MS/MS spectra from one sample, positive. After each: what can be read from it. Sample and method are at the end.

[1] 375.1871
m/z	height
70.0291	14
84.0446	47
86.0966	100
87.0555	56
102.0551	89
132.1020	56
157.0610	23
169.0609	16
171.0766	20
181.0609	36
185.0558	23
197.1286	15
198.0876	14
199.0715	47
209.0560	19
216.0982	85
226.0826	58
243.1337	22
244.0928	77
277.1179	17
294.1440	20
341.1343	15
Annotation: Tentatively Asn-Glu-Ile, CCC(C)C(NC(=O)C(CCC(=O)O)NC(=O)C(N)CC(N)=O)C(=O)O or a related isomer (C15H26N4O7, [M+H]+). Likely class: Polypeptides. Eluted at 52 s.
Assigned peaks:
294.1440 C14H20N3O4+ loss of CH7NO3
277.1179 C14H17N2O4+ loss of CH10N2O3
244.0928 C9H14N3O5+
243.1337 C11H19N2O4+
226.0826 C9H12N3O4+
216.0982 C8H14N3O4+
199.0715 C8H11N2O4+
198.0876 C8H12N3O3+
197.1286 C10H17N2O2+
185.0558 C7H9N2O4+
181.0609 C8H9N2O3+
171.0766 C7H11N2O3+
169.0609 C7H9N2O3+
157.0610 C6H9N2O3+
132.1020 C6H14NO2+
102.0551 C4H8NO2+
87.0555 C3H7N2O+
86.0966 C5H12N+
84.0446 C4H6NO+
70.0291 C3H4NO+
Possible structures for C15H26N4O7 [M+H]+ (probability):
Asn-Glu-Ile, CCC(C)C(NC(=O)C(CCC(=O)O)NC(=O)C(N)CC(N)=O)C(=O)O: 34%
Asn-Glu-Leu, CC(C)CC(NC(=O)C(CCC(=O)O)NC(=O)C(N)CC(N)=O)C(=O)O: 3%
other: 63%

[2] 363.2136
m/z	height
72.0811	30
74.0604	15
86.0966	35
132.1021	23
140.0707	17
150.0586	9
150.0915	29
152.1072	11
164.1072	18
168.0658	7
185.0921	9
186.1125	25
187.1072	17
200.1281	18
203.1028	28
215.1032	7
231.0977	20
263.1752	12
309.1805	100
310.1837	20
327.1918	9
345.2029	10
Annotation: Likely formula C16H30N2O7 ([M+H]+, ion C16H31N2O7+). Eluted at 66 s.
Assigned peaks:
345.2029 C16H29N2O6+ loss of H2O
327.1918 C16H27N2O5+ loss of 2 H2O
309.1805 C16H25N2O4+ loss of 3 H2O
263.1752 C15H23N2O2+
231.0977 C9H15N2O5+
215.1032 C9H15N2O4+
203.1028 C8H15N2O4+
200.1281 C10H18NO3+
187.1072 C8H15N2O3+
186.1125 C9H16NO3+
185.0921 C8H13N2O3+
168.0658 C8H10NO3+
164.1072 C10H14NO+
152.1072 C9H14NO+
150.0915 C9H12NO+
140.0707 C7H10NO2+
132.1021 C6H14NO2+
86.0966 C5H12N+
74.0604 C3H8NO+
72.0811 C4H10N+

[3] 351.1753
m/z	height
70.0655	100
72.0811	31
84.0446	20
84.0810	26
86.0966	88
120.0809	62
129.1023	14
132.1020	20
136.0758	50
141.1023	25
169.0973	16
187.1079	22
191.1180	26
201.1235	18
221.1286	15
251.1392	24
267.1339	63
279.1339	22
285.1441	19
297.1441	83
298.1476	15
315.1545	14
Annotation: Likely formula C14H26N2O8 ([M+H]+, ion C14H27N2O8+). Likely class: Carboxylic acids and derivatives. Eluted at 45 s.
Assigned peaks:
315.1545 C14H23N2O6+ loss of 2 H2O
297.1441 C14H21N2O5+ loss of 3 H2O
285.1441 C13H21N2O5+ loss of CH6O3
279.1339 C14H19N2O4+ loss of H8O4
267.1339 C13H19N2O4+ loss of CH8O4
251.1392 C13H19N2O3+
221.1286 C12H17N2O2+
201.1235 C9H17N2O3+
191.1180 C11H15N2O+
187.1079 C8H15N2O3+
169.0973 C8H13N2O2+
141.1023 C7H13N2O+
136.0758 C8H10NO+
132.1020 C6H14NO2+
86.0966 C5H12N+
84.0810 C5H10N+
84.0446 C4H6NO+
72.0811 C4H10N+
70.0655 C4H8N+
Possible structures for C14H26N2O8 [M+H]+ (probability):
CC(C)CC(NC(=O)CNCC(=O)C(O)C(O)C(O)CO)C(=O)O (in silico): 10%
CCC(C)C(NC(=O)CNCC(=O)C(O)C(O)C(O)CO)C(=O)O (in silico): 3%
other: 87%

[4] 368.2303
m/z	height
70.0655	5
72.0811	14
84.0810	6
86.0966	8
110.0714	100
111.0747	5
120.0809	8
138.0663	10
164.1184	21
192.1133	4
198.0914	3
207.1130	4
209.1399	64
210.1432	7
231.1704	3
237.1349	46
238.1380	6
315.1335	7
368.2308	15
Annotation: Likely formula C17H29N5O4 ([M+H]+, ion C17H30N5O4+). Eluted at 48 s.
Assigned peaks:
368.2308 C17H30N5O4+ (precursor)
237.1349 C11H17N4O2+
209.1399 C10H17N4O+
207.1130 C11H15N2O2+
192.1133 C10H14N3O+
164.1184 C9H14N3+
138.0663 C6H8N3O+
110.0714 C5H8N3+
86.0966 C5H12N+
84.0810 C5H10N+
72.0811 C4H10N+
70.0655 C4H8N+
Possible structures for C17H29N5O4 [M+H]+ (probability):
CCC(C)C(NC(=O)C(NC(=O)C(N)Cc1cnc[nH]1)C(C)C)C(=O)O: 17%
CC(C)CC(NC(=O)C(NC(=O)C(N)Cc1cnc[nH]1)C(C)C)C(=O)O: 6%
other: 77%

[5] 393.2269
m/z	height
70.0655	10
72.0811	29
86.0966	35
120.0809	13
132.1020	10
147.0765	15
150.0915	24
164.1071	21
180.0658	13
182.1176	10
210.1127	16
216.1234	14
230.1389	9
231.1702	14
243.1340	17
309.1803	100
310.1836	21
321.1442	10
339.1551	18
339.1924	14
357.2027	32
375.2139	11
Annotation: By mass alone: 147.0765 C5H11N2O3+, 86.0966 C5H12N+, 72.0811 C4H10N+, 70.0655 C4H8N+. Possible markers: 86.0966 (leucine or isoleucine immonium). Formula: undetermined. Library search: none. Eluted at 55 s.

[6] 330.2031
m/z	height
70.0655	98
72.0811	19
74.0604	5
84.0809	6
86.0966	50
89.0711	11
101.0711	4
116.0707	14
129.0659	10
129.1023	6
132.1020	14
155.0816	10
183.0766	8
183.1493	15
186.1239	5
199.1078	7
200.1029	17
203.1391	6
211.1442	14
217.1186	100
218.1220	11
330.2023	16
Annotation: Tentatively Ile-Pro-Thr, CCC(C)C(N)C(=O)N1CCCC1C(=O)NC(C(=O)O)C(C)O or a related isomer (C15H27N3O5, [M+H]+). Likely class: Carboxylic acids and derivatives. Eluted at 56 s.
Assigned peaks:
330.2023 C15H28N3O5+ (precursor)
217.1186 C9H17N2O4+
211.1442 C11H19N2O2+
203.1391 C9H19N2O3+
200.1029 C8H14N3O3+
199.1078 C9H15N2O3+
186.1239 C8H16N3O2+
183.1493 C10H19N2O+
183.0766 C8H11N2O3+
155.0816 C7H11N2O2+
132.1020 C6H14NO2+
129.0659 C5H9N2O2+
116.0707 C5H10NO2+
101.0711 C4H9N2O+
89.0711 C3H9N2O+
86.0966 C5H12N+
84.0809 C5H10N+
74.0604 C3H8NO+
72.0811 C4H10N+
70.0655 C4H8N+
Possible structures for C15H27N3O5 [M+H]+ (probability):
Ile-Pro-Thr, CCC(C)C(N)C(=O)N1CCCC1C(=O)NC(C(=O)O)C(C)O: 58%
Leu-Pro-Thr, CC(C)CC(N)C(=O)N1CCCC1C(=O)NC(C(=O)O)C(C)O: 12%
other: 30%

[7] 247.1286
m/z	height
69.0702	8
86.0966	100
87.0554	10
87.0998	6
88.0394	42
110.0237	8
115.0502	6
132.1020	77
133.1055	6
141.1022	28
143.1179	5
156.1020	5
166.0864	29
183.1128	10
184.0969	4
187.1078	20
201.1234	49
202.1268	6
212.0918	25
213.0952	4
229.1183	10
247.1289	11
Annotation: Likely formula C10H18N2O5 ([M+H]+, ion C10H19N2O5+). Likely class: Carboxylic acids and derivatives. Eluted at 39 s.
Assigned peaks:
247.1289 C10H19N2O5+ (precursor)
229.1183 C10H17N2O4+ loss of H2O
212.0918 C10H14NO4+ loss of H2O + NH3
201.1234 C9H17N2O3+ loss of CH2O2
187.1078 C8H15N2O3+ loss of C2H4O2
184.0969 C9H14NO3+ loss of CH5NO2
183.1128 C9H15N2O2+ loss of CH2O2 + H2O
166.0864 C9H12NO2+ loss of CH7NO3
156.1020 C8H14NO2+ loss of C2H5NO3
143.1179 C7H15N2O+
141.1022 C7H13N2O+
132.1020 C6H14NO2+
115.0502 C4H7N2O2+
110.0237 C5H4NO2+
88.0394 C3H6NO2+
87.0554 C3H7N2O+
86.0966 C5H12N+
69.0702 C5H9+
Possible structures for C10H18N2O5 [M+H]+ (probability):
Asp-Ile, CCC(C)C(NC(=O)C(N)CC(=O)O)C(=O)O: 23%
aspartylleucine, CC(C)CC(NC(=O)C(N)CC(=O)O)C(=O)O: 15%
other: 62%

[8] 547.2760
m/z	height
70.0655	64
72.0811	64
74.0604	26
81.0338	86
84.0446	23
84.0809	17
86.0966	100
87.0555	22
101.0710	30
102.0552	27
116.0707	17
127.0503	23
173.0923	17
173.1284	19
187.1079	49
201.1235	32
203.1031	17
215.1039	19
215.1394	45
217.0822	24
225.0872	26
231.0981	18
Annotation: Tentative composition C22H39N6O10+. This ion alone may not settle the call. Eluted at 73 s.
Assigned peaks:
225.0872 C10H13N2O4+
217.0822 C8H13N2O5+
215.1394 C10H19N2O3+
203.1031 C8H15N2O4+
201.1235 C9H17N2O3+
187.1079 C8H15N2O3+
173.1284 C8H17N2O2+
173.0923 C7H13N2O3+
127.0503 C5H7N2O2+
116.0707 C5H10NO2+
102.0552 C4H8NO2+
101.0710 C4H9N2O+
87.0555 C3H7N2O+
86.0966 C5H12N+
84.0809 C5H10N+
84.0446 C4H6NO+
81.0338 C5H5O+
74.0604 C3H8NO+
72.0811 C4H10N+
70.0655 C4H8N+

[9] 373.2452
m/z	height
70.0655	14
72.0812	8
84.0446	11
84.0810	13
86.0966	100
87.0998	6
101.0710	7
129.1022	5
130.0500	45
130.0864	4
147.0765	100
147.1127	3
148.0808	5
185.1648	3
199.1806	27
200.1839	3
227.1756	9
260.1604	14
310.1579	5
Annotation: Tentatively Ile-Ile-Gln, CCC(C)C(N)C(=O)NC(C(=O)NC(CCC(N)=O)C(=O)O)C(C)CC or a related isomer (C17H32N4O5, [M+H]+). Eluted at 58 s.
Assigned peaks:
260.1604 C11H22N3O4+
227.1756 C12H23N2O2+
199.1806 C11H23N2O+
147.0765 C5H11N2O3+
130.0500 C5H8NO3+
101.0710 C4H9N2O+
86.0966 C5H12N+
84.0810 C5H10N+
84.0446 C4H6NO+
72.0812 C4H10N+
70.0655 C4H8N+
Possible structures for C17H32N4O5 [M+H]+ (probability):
Ile-Ile-Gln, CCC(C)C(N)C(=O)NC(C(=O)NC(CCC(N)=O)C(=O)O)C(C)CC: 12%
Ile-Leu-Gln, CCC(C)C(N)C(=O)NC(CC(C)C)C(=O)NC(CCC(N)=O)C(=O)O: 4%
Leu-Leu-Gln, CC(C)CC(N)C(=O)NC(CC(C)C)C(=O)NC(CCC(N)=O)C(=O)O: 3%
other: 81%

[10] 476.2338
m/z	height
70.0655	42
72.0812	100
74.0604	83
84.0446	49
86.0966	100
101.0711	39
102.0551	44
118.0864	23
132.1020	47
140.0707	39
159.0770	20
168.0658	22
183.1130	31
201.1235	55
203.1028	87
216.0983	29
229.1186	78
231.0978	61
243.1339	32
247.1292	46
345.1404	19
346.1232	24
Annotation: Tentative composition C19H34N5O9+. Eluted at 68 s.
Assigned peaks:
346.1232 C13H20N3O8+
345.1404 C13H21N4O7+
247.1292 C10H19N2O5+
243.1339 C11H19N2O4+
231.0978 C9H15N2O5+
229.1186 C10H17N2O4+
216.0983 C8H14N3O4+
203.1028 C8H15N2O4+
201.1235 C9H17N2O3+
183.1130 C9H15N2O2+
168.0658 C8H10NO3+
159.0770 C6H11N2O3+
140.0707 C7H10NO2+
132.1020 C6H14NO2+
118.0864 C5H12NO2+
102.0551 C4H8NO2+
101.0711 C4H9N2O+
86.0966 C5H12N+
84.0446 C4H6NO+
74.0604 C3H8NO+
72.0812 C4H10N+
70.0655 C4H8N+

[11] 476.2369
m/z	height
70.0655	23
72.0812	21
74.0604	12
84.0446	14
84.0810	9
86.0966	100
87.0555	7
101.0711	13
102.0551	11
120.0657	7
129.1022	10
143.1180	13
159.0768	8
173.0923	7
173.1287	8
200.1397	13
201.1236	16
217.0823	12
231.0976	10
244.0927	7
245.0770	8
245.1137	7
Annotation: Tentative composition C19H34N5O9+. This scan alone may not settle the call. Eluted at 46 s.
Assigned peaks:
245.1137 C10H17N2O5+
245.0770 C9H13N2O6+
244.0927 C9H14N3O5+
231.0976 C9H15N2O5+
217.0823 C8H13N2O5+
201.1236 C9H17N2O3+
200.1397 C9H18N3O2+
173.1287 C8H17N2O2+
173.0923 C7H13N2O3+
159.0768 C6H11N2O3+
143.1180 C7H15N2O+
102.0551 C4H8NO2+
101.0711 C4H9N2O+
87.0555 C3H7N2O+
86.0966 C5H12N+
84.0810 C5H10N+
84.0446 C4H6NO+
74.0604 C3H8NO+
72.0812 C4H10N+
70.0655 C4H8N+

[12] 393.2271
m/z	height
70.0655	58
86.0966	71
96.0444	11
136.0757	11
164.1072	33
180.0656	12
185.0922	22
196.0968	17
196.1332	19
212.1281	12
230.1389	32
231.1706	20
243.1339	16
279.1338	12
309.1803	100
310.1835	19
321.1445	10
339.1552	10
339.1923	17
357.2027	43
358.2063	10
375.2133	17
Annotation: By mass alone: 86.0966 C5H12N+, 70.0655 C4H8N+. Possible markers: 86.0966 (leucine or isoleucine immonium), 70.0655 (proline immonium). Formula: undetermined. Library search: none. Eluted at 44 s.

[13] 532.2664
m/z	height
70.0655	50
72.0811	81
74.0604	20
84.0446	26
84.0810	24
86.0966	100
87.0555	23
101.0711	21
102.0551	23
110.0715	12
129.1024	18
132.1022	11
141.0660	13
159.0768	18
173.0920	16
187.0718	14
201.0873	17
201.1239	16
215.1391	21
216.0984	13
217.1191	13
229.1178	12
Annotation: By mass alone: 173.0920 C7H13N2O3+, 159.0768 C6H11N2O3+, 141.0660 C6H9N2O2+, 132.1022 C6H14NO2+, 102.0551 C4H8NO2+, 101.0711 C4H9N2O+, 87.0555 C3H7N2O+, 86.0966 C5H12N+, 84.0810 C5H10N+, 84.0446 C4H6NO+, 74.0604 C3H8NO+, 72.0811 C4H10N+, 70.0655 C4H8N+. Possible markers: 86.0966 (leucine or isoleucine immonium), 84.0810 (lysine or pipecolate immonium), 84.0446 (glutamate or glutamine fragment). Formula: undetermined. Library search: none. Eluted at 69 s.

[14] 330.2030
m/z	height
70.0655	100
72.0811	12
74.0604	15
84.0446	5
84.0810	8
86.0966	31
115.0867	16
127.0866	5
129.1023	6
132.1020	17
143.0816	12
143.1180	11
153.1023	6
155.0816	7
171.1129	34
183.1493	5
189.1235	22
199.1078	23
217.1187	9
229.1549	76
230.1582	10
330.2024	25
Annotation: Likely formula C15H27N3O5 ([M+H]+, ion C15H28N3O5+). Likely class: Carboxylic acids and derivatives. Eluted at 70 s.
Assigned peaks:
330.2024 C15H28N3O5+ (precursor)
229.1549 C11H21N2O3+
217.1187 C9H17N2O4+
199.1078 C9H15N2O3+
189.1235 C8H17N2O3+
183.1493 C10H19N2O+
171.1129 C8H15N2O2+
155.0816 C7H11N2O2+
153.1023 C8H13N2O+
143.1180 C7H15N2O+
143.0816 C6H11N2O2+
132.1020 C6H14NO2+
127.0866 C6H11N2O+
115.0867 C5H11N2O+
86.0966 C5H12N+
84.0810 C5H10N+
84.0446 C4H6NO+
74.0604 C3H8NO+
72.0811 C4H10N+
70.0655 C4H8N+
Possible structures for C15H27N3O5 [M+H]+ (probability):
Thr-Ile-Pro, CCC(C)C(NC(=O)C(N)C(C)O)C(=O)N1CCCC1C(=O)O: 18%
Thr-Pro-Ile, CCC(C)C(NC(=O)C1CCCN1C(=O)C(N)C(C)O)C(=O)O: 4%
other: 78%

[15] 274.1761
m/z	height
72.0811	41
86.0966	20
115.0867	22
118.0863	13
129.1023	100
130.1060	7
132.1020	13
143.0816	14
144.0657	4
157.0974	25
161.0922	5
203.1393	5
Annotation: Tentatively Gly-Val-Val, CC(C)C(NC(=O)C(NC(=O)CN)C(C)C)C(=O)O or a related isomer (C12H23N3O4, [M+H]+). Eluted at 52 s.
Assigned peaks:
203.1393 C9H19N2O3+ loss of C3H5NO
161.0922 C6H13N2O3+
157.0974 C7H13N2O2+
143.0816 C6H11N2O2+
132.1020 C6H14NO2+
118.0863 C5H12NO2+
115.0867 C5H11N2O+
86.0966 C5H12N+
72.0811 C4H10N+
Possible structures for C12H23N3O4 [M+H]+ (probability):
Gly-Val-Val, CC(C)C(NC(=O)C(NC(=O)CN)C(C)C)C(=O)O: 55%
other: 45%

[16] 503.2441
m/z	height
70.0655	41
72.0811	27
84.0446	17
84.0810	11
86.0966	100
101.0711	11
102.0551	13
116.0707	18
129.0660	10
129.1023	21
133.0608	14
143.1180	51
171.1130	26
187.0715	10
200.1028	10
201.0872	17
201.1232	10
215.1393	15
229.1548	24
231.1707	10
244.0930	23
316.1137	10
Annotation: Likely formula C20H34N6O9 ([M+H]+, ion C20H35N6O9+). This scan alone may not settle the call. Eluted at 45 s.
Assigned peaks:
316.1137 C12H18N3O7+
244.0930 C9H14N3O5+
231.1707 C11H23N2O3+
229.1548 C11H21N2O3+
215.1393 C10H19N2O3+
201.1232 C9H17N2O3+
201.0872 C8H13N2O4+
200.1028 C8H14N3O3+
187.0715 C7H11N2O4+
171.1130 C8H15N2O2+
143.1180 C7H15N2O+
133.0608 C4H9N2O3+
129.0660 C5H9N2O2+
116.0707 C5H10NO2+
102.0551 C4H8NO2+
101.0711 C4H9N2O+
86.0966 C5H12N+
84.0810 C5H10N+
84.0446 C4H6NO+
72.0811 C4H10N+
70.0655 C4H8N+

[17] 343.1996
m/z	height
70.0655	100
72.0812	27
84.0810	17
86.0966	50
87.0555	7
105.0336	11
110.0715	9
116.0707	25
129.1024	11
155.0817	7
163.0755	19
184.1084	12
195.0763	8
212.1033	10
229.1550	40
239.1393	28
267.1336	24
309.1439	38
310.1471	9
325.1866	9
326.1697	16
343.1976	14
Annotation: Tentatively Asn-Pro-Ile, CCC(C)C(NC(=O)C1CCCN1C(=O)C(N)CC(N)=O)C(=O)O or a related isomer (C15H26N4O5, [M+H]+). Eluted at 56 s.
Assigned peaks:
343.1976 C15H27N4O5+ (precursor)
326.1697 C15H24N3O5+ loss of NH3
325.1866 C15H25N4O4+ loss of H2O
267.1336 C13H19N2O4+ loss of C2H8N2O
239.1393 C12H19N2O3+
229.1550 C11H21N2O3+
212.1033 C9H14N3O3+
195.0763 C9H11N2O3+
184.1084 C8H14N3O2+
163.0755 C10H11O2+
155.0817 C7H11N2O2+
116.0707 C5H10NO2+
110.0715 C5H8N3+
105.0336 C7H5O+
87.0555 C3H7N2O+
86.0966 C5H12N+
84.0810 C5H10N+
72.0812 C4H10N+
70.0655 C4H8N+
Possible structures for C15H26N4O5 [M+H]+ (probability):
Asn-Pro-Ile, CCC(C)C(NC(=O)C1CCCN1C(=O)C(N)CC(N)=O)C(=O)O: 14%
Asn-Pro-Leu, CC(C)CC(NC(=O)C1CCCN1C(=O)C(N)CC(N)=O)C(=O)O: 8%
other: 78%

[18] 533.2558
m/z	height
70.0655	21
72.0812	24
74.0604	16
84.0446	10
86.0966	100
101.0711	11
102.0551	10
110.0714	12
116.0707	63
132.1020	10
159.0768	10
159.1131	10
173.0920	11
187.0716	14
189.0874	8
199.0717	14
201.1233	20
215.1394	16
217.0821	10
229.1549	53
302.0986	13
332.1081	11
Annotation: By mass alone: 173.0920 C7H13N2O3+, 159.1131 C7H15N2O2+, 159.0768 C6H11N2O3+, 116.0707 C5H10NO2+, 102.0551 C4H8NO2+, 101.0711 C4H9N2O+, 86.0966 C5H12N+, 84.0446 C4H6NO+, 74.0604 C3H8NO+, 72.0812 C4H10N+, 70.0655 C4H8N+. Possible markers: 86.0966 (leucine or isoleucine immonium), 70.0655 (proline immonium). Tentative formulas, best first: C20H41N2O14+, score 0.33. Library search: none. Eluted at 58 s.

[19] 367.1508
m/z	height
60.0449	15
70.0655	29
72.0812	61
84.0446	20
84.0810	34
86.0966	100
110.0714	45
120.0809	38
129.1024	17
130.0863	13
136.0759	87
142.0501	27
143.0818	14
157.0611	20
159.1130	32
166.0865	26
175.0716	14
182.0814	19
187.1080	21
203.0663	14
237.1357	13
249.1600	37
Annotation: Tentative composition C17H23N2O7+. This scan alone may not settle the call. Eluted at 73 s.
Assigned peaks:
249.1600 C14H21N2O2+
237.1357 C13H19NO3+•
203.0663 C7H11N2O5+
187.1080 C8H15N2O3+
182.0814 C9H12NO3+
175.0716 C6H11N2O4+
166.0865 C9H12NO2+
159.1130 C7H15N2O2+
157.0611 C6H9N2O3+
143.0818 C6H11N2O2+
142.0501 C6H8NO3+
136.0759 C8H10NO+
130.0863 C6H12NO2+
86.0966 C5H12N+
84.0810 C5H10N+
84.0446 C4H6NO+
72.0812 C4H10N+
70.0655 C4H8N+
60.0449 C2H6NO+

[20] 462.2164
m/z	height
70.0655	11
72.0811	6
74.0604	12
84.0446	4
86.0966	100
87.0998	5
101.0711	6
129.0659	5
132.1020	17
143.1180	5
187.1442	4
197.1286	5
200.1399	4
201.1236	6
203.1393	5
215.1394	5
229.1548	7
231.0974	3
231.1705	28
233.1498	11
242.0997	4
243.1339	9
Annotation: By mass alone: 129.0659 C5H9N2O2+, 101.0711 C4H9N2O+, 86.0966 C5H12N+, 74.0604 C3H8NO+, 72.0811 C4H10N+, 70.0655 C4H8N+. Possible markers: 86.0966 (leucine or isoleucine immonium). Formula: undetermined. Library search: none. Eluted at 40 s.

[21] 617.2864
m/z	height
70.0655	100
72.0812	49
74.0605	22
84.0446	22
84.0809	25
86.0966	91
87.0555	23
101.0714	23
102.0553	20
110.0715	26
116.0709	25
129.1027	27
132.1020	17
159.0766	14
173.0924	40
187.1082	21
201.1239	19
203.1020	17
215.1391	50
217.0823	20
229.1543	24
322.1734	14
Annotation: By mass alone: 173.0924 C7H13N2O3+, 159.0766 C6H11N2O3+, 116.0709 C5H10NO2+, 102.0553 C4H8NO2+, 101.0714 C4H9N2O+, 87.0555 C3H7N2O+, 86.0966 C5H12N+, 84.0809 C5H10N+, 84.0446 C4H6NO+, 74.0605 C3H8NO+, 72.0812 C4H10N+, 70.0655 C4H8N+. Possible markers: 86.0966 (leucine or isoleucine immonium), 84.0809 (lysine or pipecolate immonium), 84.0446 (glutamate or glutamine fragment). Tentative formulas, best first: C23H45N4O15+, score 0.11. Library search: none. Eluted at 65 s.

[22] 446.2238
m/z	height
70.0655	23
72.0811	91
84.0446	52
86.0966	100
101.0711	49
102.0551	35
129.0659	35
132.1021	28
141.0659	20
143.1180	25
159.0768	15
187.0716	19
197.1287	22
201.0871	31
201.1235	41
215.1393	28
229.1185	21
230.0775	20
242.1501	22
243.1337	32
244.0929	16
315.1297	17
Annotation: Tentative composition C18H32N5O8+. This ion alone may not settle the call. Eluted at 62 s.
Assigned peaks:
315.1297 C12H19N4O6+
244.0929 C9H14N3O5+
243.1337 C11H19N2O4+
242.1501 C11H20N3O3+
230.0775 C8H12N3O5+
229.1185 C10H17N2O4+
215.1393 C10H19N2O3+
201.1235 C9H17N2O3+
201.0871 C8H13N2O4+
197.1287 C10H17N2O2+
187.0716 C7H11N2O4+
159.0768 C6H11N2O3+
143.1180 C7H15N2O+
141.0659 C6H9N2O2+
132.1021 C6H14NO2+
129.0659 C5H9N2O2+
102.0551 C4H8NO2+
101.0711 C4H9N2O+
86.0966 C5H12N+
84.0446 C4H6NO+
72.0811 C4H10N+
70.0655 C4H8N+

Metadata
Source: Mus musculus
Acquired on: Q Exactive
Method: C18 UHPLC, Q Exactive, positive mode
Strain: C57BL/6N
Material: feces
Dataset: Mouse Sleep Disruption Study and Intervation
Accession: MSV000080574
